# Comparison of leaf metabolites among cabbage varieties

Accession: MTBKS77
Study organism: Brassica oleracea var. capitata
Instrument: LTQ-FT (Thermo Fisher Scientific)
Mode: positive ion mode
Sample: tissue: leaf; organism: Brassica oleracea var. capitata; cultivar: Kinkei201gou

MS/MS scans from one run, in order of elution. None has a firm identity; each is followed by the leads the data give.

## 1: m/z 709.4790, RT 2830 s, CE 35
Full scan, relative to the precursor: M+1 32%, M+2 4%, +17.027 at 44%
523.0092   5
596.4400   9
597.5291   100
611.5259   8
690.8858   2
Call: Best ion formula, uncertain: C40H70O8P+. A better scan would help confirm this. Some main peaks are unassigned, so the spectrum may be mixed.

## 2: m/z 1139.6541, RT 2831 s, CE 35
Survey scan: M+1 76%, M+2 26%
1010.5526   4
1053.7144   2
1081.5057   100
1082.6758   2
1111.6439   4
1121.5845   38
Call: Best ion formula, uncertain: C60H92KN8O11+. Another ion of the same compound would help confirm this. Some main peaks are unassigned, so the spectrum may be mixed.

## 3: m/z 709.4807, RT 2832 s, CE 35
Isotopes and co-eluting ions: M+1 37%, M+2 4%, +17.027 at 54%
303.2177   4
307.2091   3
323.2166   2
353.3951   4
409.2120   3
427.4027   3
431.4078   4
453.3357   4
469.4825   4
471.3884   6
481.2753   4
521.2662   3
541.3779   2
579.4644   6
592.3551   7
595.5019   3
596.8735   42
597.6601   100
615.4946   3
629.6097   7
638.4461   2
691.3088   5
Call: Best ion formula, uncertain: C40H70O8P+. A better scan would help confirm this. Some main peaks are unassigned, so the spectrum may be mixed.
